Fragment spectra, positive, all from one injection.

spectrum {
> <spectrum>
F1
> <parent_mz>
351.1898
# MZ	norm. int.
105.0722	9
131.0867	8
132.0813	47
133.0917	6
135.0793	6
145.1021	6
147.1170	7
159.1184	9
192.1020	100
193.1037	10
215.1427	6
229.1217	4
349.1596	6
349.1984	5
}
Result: Best ion formula, uncertain: C18H27N2O5+. (p = 0.58). Elutes at 3.6 min.
Peak assignments: 215.1427 = C15H19O+; 192.1020 = C11H14NO2+; 159.1184 = C12H15+; 147.1170 = C11H15+; 145.1021 = C11H13+; 132.0813 = C9H10N+; 131.0867 = C10H11+
Candidates for C18H26N2O5 [M+H]+, with the chance of each: CC(C)CC(NC(=O)C(Cc1ccccc1)NCCC(=O)O)C(=O)O: 0.29; other: 0.71

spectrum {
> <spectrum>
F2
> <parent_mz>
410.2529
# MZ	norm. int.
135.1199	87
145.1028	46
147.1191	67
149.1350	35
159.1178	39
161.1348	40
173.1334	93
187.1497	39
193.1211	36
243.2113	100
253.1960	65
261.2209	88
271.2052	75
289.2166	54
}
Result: Best ion formula, uncertain: C22H36NO6+. (p = 0.77). Elutes at 3.7 min.
Peak assignments: 289.2166 = C19H29O2+; 271.2052 = C19H27O+; 261.2209 = C18H29O+; 253.1960 = C19H25+; 243.2113 = C18H27+; 187.1497 = C14H19+; 173.1334 = C13H17+; 159.1178 = C12H15+; 145.1028 = C11H13+

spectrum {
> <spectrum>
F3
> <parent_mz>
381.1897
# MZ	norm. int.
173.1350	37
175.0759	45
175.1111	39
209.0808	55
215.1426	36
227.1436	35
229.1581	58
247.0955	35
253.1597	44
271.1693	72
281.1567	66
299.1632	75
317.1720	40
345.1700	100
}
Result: C20H29O7+; most likely C20H28O7 as [M+H]+. No structure assigned. A better scan would help confirm this. (p = 0.76). Elutes at 3.8 min.
Peak assignments: 345.1700 = C20H25O5+; 281.1567 = C19H21O2+; 271.1693 = C18H23O2+; 253.1597 = C18H21O+; 227.1436 = C16H19O+; 209.0808 = C11H13O4+; 175.0759 = C11H11O2+

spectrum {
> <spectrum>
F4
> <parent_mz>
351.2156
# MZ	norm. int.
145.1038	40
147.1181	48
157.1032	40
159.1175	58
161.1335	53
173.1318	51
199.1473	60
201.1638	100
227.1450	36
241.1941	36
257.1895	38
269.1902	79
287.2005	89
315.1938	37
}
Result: Ion formula C20H31O5+; adduct and structure open. A better scan would help confirm this. Elutes at 3.9 min.

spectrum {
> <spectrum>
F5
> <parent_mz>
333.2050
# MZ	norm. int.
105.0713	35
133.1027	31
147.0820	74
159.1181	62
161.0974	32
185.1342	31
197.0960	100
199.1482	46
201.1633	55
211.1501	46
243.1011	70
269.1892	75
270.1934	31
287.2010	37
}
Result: C20H29O4+; most likely C20H28O4 as [M+H]+. No structure assigned. Elutes at 3.9 min.

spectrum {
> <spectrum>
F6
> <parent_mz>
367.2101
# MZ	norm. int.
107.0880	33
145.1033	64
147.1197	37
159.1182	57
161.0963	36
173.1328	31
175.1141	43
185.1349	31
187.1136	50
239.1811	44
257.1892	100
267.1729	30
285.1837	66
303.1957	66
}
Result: Ion formula C20H31O6+; adduct and structure open. A better scan would help confirm this. Elutes at 3.9 min.

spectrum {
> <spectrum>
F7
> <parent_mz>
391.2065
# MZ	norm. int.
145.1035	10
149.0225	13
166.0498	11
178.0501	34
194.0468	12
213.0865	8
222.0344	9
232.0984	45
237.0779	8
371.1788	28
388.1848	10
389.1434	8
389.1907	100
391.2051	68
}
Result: Unassigned. Elutes at 3.9 min.

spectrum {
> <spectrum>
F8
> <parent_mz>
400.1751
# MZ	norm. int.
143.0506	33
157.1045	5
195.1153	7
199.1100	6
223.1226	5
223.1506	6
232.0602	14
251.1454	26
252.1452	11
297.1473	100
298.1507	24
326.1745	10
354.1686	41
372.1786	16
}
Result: Ion formula C22H26NO6+; adduct and structure open. Elutes at 3.9 min.

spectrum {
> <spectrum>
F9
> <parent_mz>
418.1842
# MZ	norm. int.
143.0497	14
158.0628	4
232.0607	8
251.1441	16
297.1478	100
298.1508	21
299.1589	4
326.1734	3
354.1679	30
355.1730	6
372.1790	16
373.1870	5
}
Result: Best ion formula, uncertain: C22H28NO7+. A better scan would help confirm this. Elutes at 3.9 min.

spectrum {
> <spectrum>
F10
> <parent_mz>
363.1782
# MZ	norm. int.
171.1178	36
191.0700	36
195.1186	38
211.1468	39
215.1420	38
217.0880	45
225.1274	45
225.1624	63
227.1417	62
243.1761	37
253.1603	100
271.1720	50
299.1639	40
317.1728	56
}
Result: C20H27O6+; most likely C20H26O6 as [M+H]+. No structure assigned. Elutes at 3.9 min.

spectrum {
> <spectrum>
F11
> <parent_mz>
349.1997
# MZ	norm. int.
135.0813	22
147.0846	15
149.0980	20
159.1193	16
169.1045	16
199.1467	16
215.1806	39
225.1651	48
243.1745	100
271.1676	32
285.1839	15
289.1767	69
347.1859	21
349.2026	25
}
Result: Best ion formula, uncertain: C20H29O5+. A better scan would help confirm this. Elutes at 4.0 min.

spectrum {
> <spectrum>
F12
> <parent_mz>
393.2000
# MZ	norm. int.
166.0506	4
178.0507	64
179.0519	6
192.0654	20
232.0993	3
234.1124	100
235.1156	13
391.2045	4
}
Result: Best ion formula, uncertain: C20H29N2O6+. (p = 0.66). Elutes at 4.0 min.
Peak assignments: 234.1124 = C13H16NO3+; 192.0654 = C10H10NO3+; 178.0507 = C9H8NO3+; 166.0506 = C8H8NO3+

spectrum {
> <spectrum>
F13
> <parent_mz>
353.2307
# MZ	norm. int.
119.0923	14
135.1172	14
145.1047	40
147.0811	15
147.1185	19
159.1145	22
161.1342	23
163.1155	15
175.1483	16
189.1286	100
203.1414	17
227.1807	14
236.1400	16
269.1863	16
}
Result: C20H33O5+; most likely C20H32O5 as [M+H]+. No structure assigned. Elutes at 4.0 min.

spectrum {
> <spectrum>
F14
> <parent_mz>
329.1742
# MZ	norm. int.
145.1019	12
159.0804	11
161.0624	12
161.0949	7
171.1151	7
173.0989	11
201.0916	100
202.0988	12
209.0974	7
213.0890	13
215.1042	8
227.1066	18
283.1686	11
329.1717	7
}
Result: C20H25O4+; most likely C20H24O4 as [M+H]+. No structure assigned. A better scan would help confirm this. (p = 0.74). Elutes at 4.0 min.
Peak assignments: 227.1066 = C15H15O2+; 209.0974 = C15H13O+; 202.0988 = C13H14O2+•; 201.0916 = C13H13O2+; 159.0804 = C11H11O+; 145.1019 = C11H13+

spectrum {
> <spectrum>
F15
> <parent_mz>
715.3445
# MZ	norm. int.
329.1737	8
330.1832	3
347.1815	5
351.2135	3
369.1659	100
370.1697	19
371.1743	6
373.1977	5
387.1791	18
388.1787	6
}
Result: Best ion formula, uncertain: C40H52NaO10+. (p = 0.81). Elutes at 4.0 min.
Peak assignments: 387.1791 = C20H28NaO6+; 373.1977 = C29H25+; 369.1659 = C29H21+; 347.1815 = C27H23+; 329.1737 = C18H26NaO4+

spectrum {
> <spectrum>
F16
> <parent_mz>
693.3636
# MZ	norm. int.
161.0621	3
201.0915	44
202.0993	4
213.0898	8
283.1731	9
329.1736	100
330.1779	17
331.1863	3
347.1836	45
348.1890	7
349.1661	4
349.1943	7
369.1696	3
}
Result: Best ion formula, uncertain: C40H53O10+. Another ion of the same compound would help confirm this. Elutes at 4.0 min.

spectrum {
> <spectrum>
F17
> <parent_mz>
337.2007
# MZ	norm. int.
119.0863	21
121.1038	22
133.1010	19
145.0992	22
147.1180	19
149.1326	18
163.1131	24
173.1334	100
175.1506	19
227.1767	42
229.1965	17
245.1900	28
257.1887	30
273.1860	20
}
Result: C19H29O5+; most likely C19H28O5 as [M+H]+. No structure assigned. (p = 0.83). Elutes at 4.0 min.
Peak assignments: 273.1860 = C18H25O2+; 245.1900 = C17H25O+; 229.1965 = C17H25+; 173.1334 = C13H17+; 163.1131 = C11H15O+; 149.1326 = C11H17+; 147.1180 = C11H15+; 133.1010 = C10H13+; 119.0863 = C9H11+

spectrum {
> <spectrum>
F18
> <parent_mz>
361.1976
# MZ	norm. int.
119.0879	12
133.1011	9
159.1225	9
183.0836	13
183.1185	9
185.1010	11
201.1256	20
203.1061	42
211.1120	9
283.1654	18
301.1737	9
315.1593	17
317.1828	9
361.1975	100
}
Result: Neutral losses: C2H6O to 315.1593. Elutes at 4.0 min.

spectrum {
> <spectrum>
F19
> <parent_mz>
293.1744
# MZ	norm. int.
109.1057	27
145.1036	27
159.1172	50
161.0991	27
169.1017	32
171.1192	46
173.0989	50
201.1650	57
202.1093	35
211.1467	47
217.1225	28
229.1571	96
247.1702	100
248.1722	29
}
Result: Ion formula C17H25O4+; adduct and structure open. A better scan would help confirm this. Elutes at 4.1 min.

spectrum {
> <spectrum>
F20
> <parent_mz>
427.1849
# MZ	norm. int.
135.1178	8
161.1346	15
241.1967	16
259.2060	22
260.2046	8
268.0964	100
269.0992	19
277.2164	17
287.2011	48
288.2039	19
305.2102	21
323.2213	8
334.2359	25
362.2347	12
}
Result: Best ion formula, uncertain: C23H27N2O6+. A better scan would help confirm this. Elutes at 4.1 min.

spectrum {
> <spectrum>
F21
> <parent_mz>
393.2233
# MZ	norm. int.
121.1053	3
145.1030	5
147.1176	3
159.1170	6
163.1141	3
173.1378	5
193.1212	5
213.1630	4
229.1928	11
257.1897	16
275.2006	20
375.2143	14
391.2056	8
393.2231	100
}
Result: Formula candidates: C20H34NaO6+ (score 0.17, explains 74%). Neutral losses: H2O to 375.2143, C6H12O6 to 213.1630. Small ions: 159.1170 C12H15+, 147.1176 C11H15+, 145.1030 C11H13+. Elutes at 4.1 min.

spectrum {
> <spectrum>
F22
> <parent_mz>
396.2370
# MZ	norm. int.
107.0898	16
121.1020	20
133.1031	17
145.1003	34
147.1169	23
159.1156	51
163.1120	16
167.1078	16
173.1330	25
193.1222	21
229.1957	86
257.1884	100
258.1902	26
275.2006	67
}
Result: Best ion formula, uncertain: C21H34NO6+. (p = 0.85). Elutes at 4.1 min.
Peak assignments: 275.2006 = C18H27O2+; 229.1957 = C17H25+; 193.1222 = C12H17O2+; 173.1330 = C13H17+; 167.1078 = C10H15O2+; 163.1120 = C11H15O+; 147.1169 = C11H15+; 121.1020 = C9H13+

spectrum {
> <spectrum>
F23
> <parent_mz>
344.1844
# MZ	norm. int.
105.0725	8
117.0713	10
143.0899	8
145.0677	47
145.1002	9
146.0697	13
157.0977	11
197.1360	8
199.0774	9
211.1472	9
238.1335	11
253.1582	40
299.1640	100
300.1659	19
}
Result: Best ion formula, uncertain: C20H26NO4+. A better scan would help confirm this. Elutes at 4.1 min.

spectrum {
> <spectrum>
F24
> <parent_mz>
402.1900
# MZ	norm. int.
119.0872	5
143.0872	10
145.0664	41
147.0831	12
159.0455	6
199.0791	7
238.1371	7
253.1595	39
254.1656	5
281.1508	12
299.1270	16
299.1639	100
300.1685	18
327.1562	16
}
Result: Best ion formula, uncertain: C22H28NO6+. (p = 0.82). Elutes at 4.2 min.
Peak assignments: 299.1639 = C19H23O3+; 253.1595 = C18H21O+; 159.0455 = C10H7O2+; 145.0664 = C10H9O+; 143.0872 = C11H11+; 119.0872 = C9H11+

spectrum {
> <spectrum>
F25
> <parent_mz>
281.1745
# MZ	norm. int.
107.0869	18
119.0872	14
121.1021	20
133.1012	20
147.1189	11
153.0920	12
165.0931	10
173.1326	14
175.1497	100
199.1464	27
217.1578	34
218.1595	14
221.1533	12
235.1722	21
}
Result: C16H25O4+; most likely C16H24O4 as [M+H]+. No structure assigned. A better scan would help confirm this. (p = 0.91). Elutes at 4.2 min.
Peak assignments: 221.1533 = C14H21O2+; 175.1497 = C13H19+; 173.1326 = C13H17+; 153.0920 = C9H13O2+; 133.1012 = C10H13+; 121.1021 = C9H13+; 119.0872 = C9H11+; 107.0869 = C8H11+

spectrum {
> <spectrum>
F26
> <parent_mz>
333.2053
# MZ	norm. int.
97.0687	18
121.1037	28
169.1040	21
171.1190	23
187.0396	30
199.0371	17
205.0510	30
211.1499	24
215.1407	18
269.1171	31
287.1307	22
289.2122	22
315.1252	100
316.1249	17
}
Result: C20H29O4+; most likely C20H28O4 as [M+H]+. No structure assigned. Much of the strong signal is not assigned to this ion. Elutes at 4.3 min.

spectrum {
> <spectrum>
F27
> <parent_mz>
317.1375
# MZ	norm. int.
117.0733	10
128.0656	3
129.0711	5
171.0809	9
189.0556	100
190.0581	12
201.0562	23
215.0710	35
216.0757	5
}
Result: C18H21O5+; most likely C18H20O5 as [M+H]+. No structure assigned. (p = 0.85). Elutes at 4.3 min.
Peak assignments: 215.0710 = C13H11O3+; 201.0562 = C12H9O3+; 189.0556 = C11H9O3+; 171.0809 = C12H11O+; 129.0711 = C10H9+
Candidates for C18H20O5 [M+H]+, with the chance of each: CC1(C(=O)O)CCCC2(C)c3ccc(C(=O)O)cc3C(=O)CC12 (in silico): 0.15; other: 0.85

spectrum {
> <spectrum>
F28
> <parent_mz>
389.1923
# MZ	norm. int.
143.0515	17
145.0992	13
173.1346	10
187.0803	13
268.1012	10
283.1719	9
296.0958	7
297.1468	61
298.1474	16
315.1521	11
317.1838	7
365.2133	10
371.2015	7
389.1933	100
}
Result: Ion formula C20H30NaO6+; adduct and structure open. Elutes at 4.3 min.

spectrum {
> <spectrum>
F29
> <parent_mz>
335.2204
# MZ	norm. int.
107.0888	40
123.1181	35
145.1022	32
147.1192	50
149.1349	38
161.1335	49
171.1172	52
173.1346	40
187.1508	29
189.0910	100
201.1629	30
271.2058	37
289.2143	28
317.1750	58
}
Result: C20H31O4+; most likely C20H30O4 as [M+H]+. No structure assigned. Elutes at 4.4 min.

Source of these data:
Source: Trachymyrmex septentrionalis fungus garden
Acquired on: maXis
Sample metadata: treatment: PBS control; time: day 0; material: fungus garden; extract: dichloromethane:methanol 2:1
Project: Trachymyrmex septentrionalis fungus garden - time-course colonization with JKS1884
